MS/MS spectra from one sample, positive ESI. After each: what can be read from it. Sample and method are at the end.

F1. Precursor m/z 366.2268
267.173 999 C19H23O+
211.111 883
285.185 501 C19H25O2+
209.131 175
187.110 175 C13H15O+
173.096 174 C12H13O+
268.178 167
199.111 139 C14H15O+
249.163 120 C19H21+
212.113 119
211.146 105
185.096 93 C13H13O+
225.127 93
167.087 83
157.100 82 C12H13+
143.086 80 C11H11+
181.101 79 C14H13+
283.165 73
169.099 72
145.099 72
191.108 71
105.069 70 C8H9+
119.082 70
313.175 65
197.092 60
131.083 59
213.124 56
254.164 56
ID: C20H32NO5+; most likely C20H28O5 as [M+NH4]+. No structure assigned. RT = 2.2 min.
Possible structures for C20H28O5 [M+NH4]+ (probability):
  CC(CO)c1cc2c(cc1O)C1(C)C(O)CCC(C)(C(=O)O)C1CC2, p=0.08
  CC(O)(CO)c1ccc2c(c1)C(O)CC1C(C)(C(=O)O)CCCC21C (in silico), p=0.04
  not listed, p=0.88

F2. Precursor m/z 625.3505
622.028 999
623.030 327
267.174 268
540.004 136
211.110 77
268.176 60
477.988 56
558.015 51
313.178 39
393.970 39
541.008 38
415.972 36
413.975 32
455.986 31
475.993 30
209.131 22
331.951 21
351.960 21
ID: Best ion formula, uncertain: C40H49O6+. Another ion of the same compound would help confirm this. Much of the strong signal is not assigned to this ion. RT = 2.2 min

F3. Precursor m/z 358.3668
358.366 999 C22H48NO2+ (precursor)
202.216 159 C12H28NO+
184.206 67 C12H26N+
203.216 37
200.200 31 C12H26NO+
107.084 29
199.148 23
145.100 18
121.100 17 C9H13+
275.164 16
163.076 16
147.116 16
159.119 16
185.132 16
181.097 14
211.147 14
198.102 13
197.128 13
236.087 12
125.095 12 C8H13O+
237.188 12
160.118 11
233.154 10
186.135 10
131.087 9
158.105 9
178.124 9
95.090 9
ID: Best ion formula, uncertain: C22H48NO2+. RT = 2.3 min

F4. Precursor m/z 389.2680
355.260 999
159.117 955 C12H15+
147.116 724 C11H15+
353.246 691 C24H33O2+
199.147 633 C15H19+
133.100 580 C10H13+
157.100 575 C12H13+
155.084 552 C12H11+
105.069 477 C8H9+
213.163 463 C16H21+
161.131 461 C12H17+
183.115 405 C14H15+
229.161 380
121.101 352 C9H13+
119.085 347 C9H11+
247.169 344 C16H23O2+
241.157 341 C17H21O+
131.083 333
187.149 319
335.239 311
185.133 300 C14H17+
209.133 286
95.084 283
175.114 261
123.079 258 C8H11O+
143.083 258
167.070 252 C9H11O3+
211.147 252 C16H19+
ID: Composition C24H37O4+; not identified further. Class: Steroids and steroid derivatives. RT = 2.4 min

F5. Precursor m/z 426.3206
355.262 999 C24H35O2+
159.117 479 C12H15+
337.253 245 C24H33O+
161.131 220
356.267 215
145.101 213 C11H13+
373.271 208 C24H37O3+
147.118 198
199.147 186 C15H19+
133.101 182 C10H13+
213.164 180 C16H21+
173.132 153 C13H17+
185.130 139
371.256 133
135.115 124 C10H15+
353.246 123
187.148 113 C14H19+
195.137 104 C12H19O2+
227.177 101 C17H23+
255.212 98
105.068 90
173.100 90
200.149 90
319.240 88
193.122 86 C12H17O2+
177.126 86 C12H17O+
207.138 83 C13H19O2+
233.150 82
ID: [M+NH4]+ of C24H40O5, probably Muricholic acid, CC(CCC(=O)O)C1CCC2C3C(O)C(O)C4CC(O)CCC4(C)C3CCC12C. RT = 2.6 min.
Possible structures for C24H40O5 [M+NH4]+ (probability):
  Muricholic acid, CC(CCC(=O)O)C1CCC2C3C(O)C(O)C4CC(O)CCC4(C)C3CCC12C, p=0.70
  CC(CCC(=O)O)C1CCC2C3C(O)CC4CC(O)CCC4(C)C3C(O)CC12C, p=0.05
  not listed, p=0.25

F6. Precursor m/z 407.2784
353.246 999 C24H33O2+
335.236 899 C24H31O+
159.116 865 C12H15+
355.264 819
133.100 750 C10H13+
145.101 694 C11H13+
147.117 639
185.132 575 C14H17+
119.084 548 C9H11+
157.100 531 C12H13+
213.164 484 C16H21+
107.084 448 C8H11+
177.127 441 C12H17O+
173.132 433 C13H17+
211.147 427 C16H19+
199.148 397 C15H19+
163.111 380 C11H15O+
161.131 379 C12H17+
229.159 373 C16H21O+
197.132 365 C15H17+
121.101 362 C9H13+
131.085 342 C10H11+
135.116 323 C10H15+
95.085 315 C7H11+
149.132 306 C11H17+
189.127 300 C13H17O+
195.134 290
175.146 280 C13H19+
ID: Composition C24H39O5+; not identified further. Class: Steroids and steroid derivatives. This scan alone may not settle the call. RT = 2.6 min

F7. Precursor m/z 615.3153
313.151 999
202.083 596 C10H13NNaO2+
325.152 497
615.315 220 C33H44N4NaO6+ (precursor)
314.154 162
315.166 102
326.153 98
146.058 80 C7H9NNaO+
203.086 69
490.229 66
281.164 60 C18H21N2O+
180.102 53
190.083 47 C9H13NNaO2+
367.161 35
327.162 31
188.071 30
491.235 23
148.073 20
ID: [M+Na]+ of C33H44N4O6, probably Urobilinogen, CCC1=C(C)C(Cc2[nH]c(Cc3[nH]c(CC4NC(=O)C(C)=C4CC)c(C)c3CCC(=O)O)c(CCC(=O)O)c2C)NC1=O. Class: Tetrapyrroles and derivatives. RT = 2.7 min.
Possible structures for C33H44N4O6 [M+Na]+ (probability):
  Urobilinogen, CCC1=C(C)C(Cc2[nH]c(Cc3[nH]c(CC4NC(=O)C(C)=C4CC)c(C)c3CCC(=O)O)c(CCC(=O)O)c2C)NC1=O, p=0.71
  CCC1=C(C)C(Cc2[nH]c(Cc3[nH]c(CC4NC(=O)C(CC)=C4C)c(C)c3CCC(=O)O)c(CCC(=O)O)c2C)NC1=O, p=0.08
  not listed, p=0.21

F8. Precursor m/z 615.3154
313.152 999
202.083 662 C10H13NNaO2+
325.152 424
615.313 184 C33H44N4NaO6+ (precursor)
315.166 141
314.151 138
326.153 113
203.087 96
146.057 93 C7H9NNaO+
327.164 86
490.232 82
281.161 72
180.101 46 C10H14NO2+
190.086 43 C11H12NO2+
316.186 40
367.164 32
366.154 31
121.063 30
188.069 27
187.115 27
492.240 26
316.164 26
254.250 25
491.233 25
462.260 24
183.103 23
221.062 23
147.065 23
ID: [M+Na]+ of C33H44N4O6, probably Urobilinogen, CCC1=C(C)C(Cc2[nH]c(Cc3[nH]c(CC4NC(=O)C(C)=C4CC)c(C)c3CCC(=O)O)c(CCC(=O)O)c2C)NC1=O. RT = 2.8 min.
Possible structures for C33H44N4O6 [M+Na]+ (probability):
  Urobilinogen, CCC1=C(C)C(Cc2[nH]c(Cc3[nH]c(CC4NC(=O)C(C)=C4CC)c(C)c3CCC(=O)O)c(CCC(=O)O)c2C)NC1=O, p=0.71
  CCC1=C(C)C(Cc2[nH]c(Cc3[nH]c(CC4NC(=O)C(CC)=C4C)c(C)c3CCC(=O)O)c(CCC(=O)O)c2C)NC1=O, p=0.08
  not listed, p=0.21

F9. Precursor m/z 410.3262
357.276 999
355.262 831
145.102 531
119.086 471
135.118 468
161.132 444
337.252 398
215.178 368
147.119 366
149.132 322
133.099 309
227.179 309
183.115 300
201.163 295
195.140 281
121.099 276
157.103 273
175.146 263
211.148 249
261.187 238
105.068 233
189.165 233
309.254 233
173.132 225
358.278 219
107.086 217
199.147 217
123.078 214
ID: Composition C24H44NO4+; not identified further. RT = 2.9 min

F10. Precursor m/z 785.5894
355.262 999 C24H35O2+
373.272 971 C24H37O3+
357.278 957 C24H37O2+
309.257 723 C23H33+
391.284 380 C24H39O4+
374.276 377
356.267 328
358.282 275
310.261 260
337.252 260 C24H33O+
339.267 194 C24H35O+
392.284 163
375.280 141
338.258 122
184.072 115 C9H12O4+•
311.268 101
201.162 86 C15H21+
149.132 81 C11H17+
135.116 75 C10H15+
215.179 74 C16H23+
145.101 66 C11H13+
175.146 65
261.183 63 C17H25O2+
243.211 58 C18H27+
161.133 57
247.170 55
327.267 55 C23H35O+
340.269 52
ID: Best ion formula, uncertain: C48H81O8+. RT = 2.9 min

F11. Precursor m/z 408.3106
309.258 999 C23H33+
355.261 735 C24H35O2+
145.101 548 C11H13+
147.116 308 C11H15+
215.179 286 C16H23+
337.251 284 C24H33O+
201.163 264 C15H21+
310.260 236
149.131 227 C11H17+
213.162 214 C16H21+
159.118 209
227.178 207
356.265 199
373.272 189 C24H37O3+
319.242 161 C24H31+
107.085 138 C8H11+
173.132 123 C13H17+
199.148 114 C15H19+
161.131 113
175.149 113
261.186 113
121.101 109 C9H13+
327.264 102
189.163 101 C14H21+
133.098 97
175.114 97
185.132 97 C14H17+
233.156 93
ID: Tentatively 12-Ketolithocholic acid, CC(CCC(=O)O)C1CCC2C3CCC4CC(O)CCC4(C)C3CC(=O)C12C (C24H38O4, [M+NH4]+). Class: Steroids and steroid derivatives. RT = 3.0 min.
Possible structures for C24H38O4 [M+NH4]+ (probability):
  12-Ketolithocholic acid, CC(CCC(=O)O)C1CCC2C3CCC4CC(O)CCC4(C)C3CC(=O)C12C, p=0.55
  7beta-Hydroxy-12-oxo-5beta-cholan-24-oic Acid, CC(CCC(=O)O)C1CCC2C3C(O)CC4CCCCC4(C)C3CC(=O)C12C, p=0.07
  3a,7k-chenodeoxy-cholic-acid, CC(CCC(=O)O)C1CCC2C3C(=O)CC4CC(O)CCC4(C)C3CCC12C, p=0.06
  not listed, p=0.32

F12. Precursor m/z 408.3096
309.256 999 C23H33+
355.261 809 C24H35O2+
145.100 428 C11H13+
147.115 329 C11H15+
310.261 313
325.253 293 C23H33O+
161.132 263 C12H17+
149.132 259 C11H17+
107.085 245 C8H11+
199.147 240 C15H19+
213.163 214 C16H21+
227.178 210
337.251 204 C24H33O+
159.116 198 C12H15+
215.178 188 C16H23+
356.264 141
135.117 128
373.274 123 C24H37O3+
181.119 118
335.239 118
148.119 114
371.255 114
326.253 112
319.237 110
105.069 108 C8H9+
320.246 106
171.118 103
201.165 101
ID: Tentatively 12-Ketolithocholic acid, CC(CCC(=O)O)C1CCC2C3CCC4CC(O)CCC4(C)C3CC(=O)C12C (C24H38O4, [M+NH4]+). Class: Steroids and steroid derivatives. RT = 3.0 min.
Possible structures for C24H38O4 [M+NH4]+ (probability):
  12-Ketolithocholic acid, CC(CCC(=O)O)C1CCC2C3CCC4CC(O)CCC4(C)C3CC(=O)C12C, p=0.55
  7beta-Hydroxy-12-oxo-5beta-cholan-24-oic Acid, CC(CCC(=O)O)C1CCC2C3C(O)CC4CCCCC4(C)C3CC(=O)C12C, p=0.07
  3a,7k-chenodeoxy-cholic-acid, CC(CCC(=O)O)C1CCC2C3C(=O)CC4CC(O)CCC4(C)C3CCC12C, p=0.06
  not listed, p=0.32

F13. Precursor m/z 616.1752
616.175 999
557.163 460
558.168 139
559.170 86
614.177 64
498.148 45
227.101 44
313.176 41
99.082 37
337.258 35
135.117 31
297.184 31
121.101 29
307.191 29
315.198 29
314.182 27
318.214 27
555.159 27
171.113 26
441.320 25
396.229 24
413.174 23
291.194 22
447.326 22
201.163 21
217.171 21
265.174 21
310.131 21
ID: Low-mass fragments fit 135.117 C10H15+, 121.101 C9H13+. Formula: undetermined. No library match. RT = 3.1 min

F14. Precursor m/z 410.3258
357.278 999 C24H37O2+
161.133 599 C12H17+
135.117 397 C10H15+
147.115 364 C11H15+
215.181 289
107.083 256
149.130 256
121.102 252
175.147 249 C13H19+
119.085 248 C9H11+
201.162 235 C15H21+
195.136 219 C12H19O2+
275.195 206
109.101 190 C8H13+
221.153 187 C14H21O2+
247.170 179
133.102 174
177.127 165 C12H17O+
159.117 163 C12H15+
173.133 159
163.148 155 C12H19+
93.070 149 C7H9+
261.184 148
358.284 148
181.121 144 C11H17O2+
187.149 143
148.122 141
235.172 140
ID: [M+NH4]+ of C24H40O4; probably Deoxycholic acid, CC(CCC(=O)O)C1CCC2C3CCC4CC(O)CCC4(C)C3CC(O)C12C or a near isomer. Class: Steroids and steroid derivatives. RT = 3.2 min.
Possible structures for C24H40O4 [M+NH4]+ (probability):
  Deoxycholic acid, CC(CCC(=O)O)C1CCC2C3CCC4CC(O)CCC4(C)C3CC(O)C12C, p=0.39
  Hyodeoxycholic acid, CC(CCC(=O)O)C1CCC2C3CC(O)C4CC(O)CCC4(C)C3CCC12C, p=0.08
  ChenoDeoxyCholic acid, CC(CCC(=O)O)C1CCC2C3C(O)CC4CC(O)CCC4(C)C3CCC12C, p=0.08
  CC(CCC(=O)O)C1CCC2C3CCC4CC(O)CCC4(C)C3C(O)CC12C, p=0.04
  11beta,12beta-Dihydroxy-5beta-cholan-24-oic Acid, CC(CCC(=O)O)C1CCC2C3CCC4CCCCC4(C)C3C(O)C(O)C12C, p=0.04
  not listed, p=0.37

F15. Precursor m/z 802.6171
357.278 999 C24H37O2+
358.281 299
415.281 107 C26H39O4+
375.286 92 C24H39O3+
410.325 81 C24H44NO4+
339.266 77 C24H35O+
373.273 69 C24H37O3+
184.075 43 C12H10NO+
433.295 43
355.264 43 C24H35O2+
229.195 38
215.178 37
411.330 37
175.147 30
359.285 29
321.252 28
243.209 28
413.272 27
161.131 27
275.200 23
393.302 23
376.292 22
ID: [2M+NH4]+ of C24H40O4; probably ChenoDeoxyCholic acid, CC(CCC(=O)O)C1CCC2C3C(O)CC4CC(O)CCC4(C)C3CCC12C or a near isomer. Class: Steroids and steroid derivatives. Another ion of the same compound would help confirm this. RT = 3.2 min

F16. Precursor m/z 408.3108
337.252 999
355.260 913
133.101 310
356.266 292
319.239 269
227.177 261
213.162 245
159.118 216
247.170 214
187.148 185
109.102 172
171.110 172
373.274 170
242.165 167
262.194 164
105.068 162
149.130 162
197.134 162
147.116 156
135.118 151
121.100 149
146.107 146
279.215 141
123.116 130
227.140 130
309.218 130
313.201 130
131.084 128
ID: Composition C24H42NO4+; not identified further. This scan alone may not settle the call. RT = 3.4 min

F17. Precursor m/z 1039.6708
184.073 999 C5H15NO4P+
544.336 667
518.321 664
522.354 394
485.264 292
459.249 199
496.338 190
104.107 167 C5H14NO+
545.339 164
1039.672 158 C52H101N2O14P2+ (precursor)
546.349 137
519.327 136
460.254 100
146.982 80
486.266 75
520.328 73
497.340 68
523.357 59
339.285 53
185.074 40
510.352 35
547.361 31
164.998 28
86.097 28
504.347 28
198.089 26
478.331 25
461.250 25
ID: A weak lead: LPC 18:2, C26H50NO7P, [2M+H]+. Another ion of the same compound would help confirm this. RT = 3.7 min

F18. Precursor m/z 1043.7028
184.073 999 C5H15NO4P+
522.356 323
518.320 173 C26H49NO7P+
544.334 131
104.106 118 C5H14NO+
523.359 107
496.339 89
519.324 81
1043.701 81 C52H105N2O14P2+ (precursor)
459.251 70
185.076 61
546.351 60
545.340 59
485.267 42
486.270 34
536.377 28
460.254 27
1041.687 26
524.355 23
198.087 22
497.344 22
504.343 22
547.359 22
146.981 20
ID: Likely the lipid LPC 18:1 (C26H52NO7P, [2M+H]+). Another ion of the same compound would help confirm this. RT = 3.7 min

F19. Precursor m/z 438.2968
266.284 999 C18H36N+
267.288 301
155.011 196
284.294 195 C18H38NO+
285.298 87
98.983 81 H4O4P+
268.285 81
438.294 69 C21H45NO6P+ (precursor)
116.070 49 C5H10NO2+
104.110 43
179.064 41
191.116 40
198.056 40
203.140 39
218.161 39
415.176 38
84.079 37
175.119 37
143.085 36
158.090 36
176.145 36
240.179 36
243.014 36
267.235 36
141.077 35
364.256 35
98.098 34
105.071 34
ID: Likely the lipid LPE O-16:1 (C21H44NO6P, [M+H]+). This scan alone may not settle the call. RT = 3.7 min

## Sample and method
Species: Mus musculus
MS platform: impact
Study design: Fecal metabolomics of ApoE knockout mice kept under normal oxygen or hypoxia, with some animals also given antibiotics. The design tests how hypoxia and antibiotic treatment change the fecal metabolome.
Genotype: ApoE knockout
Material: feces
Title: ApoE-Knockout Mice Hypoxia Antibiotics
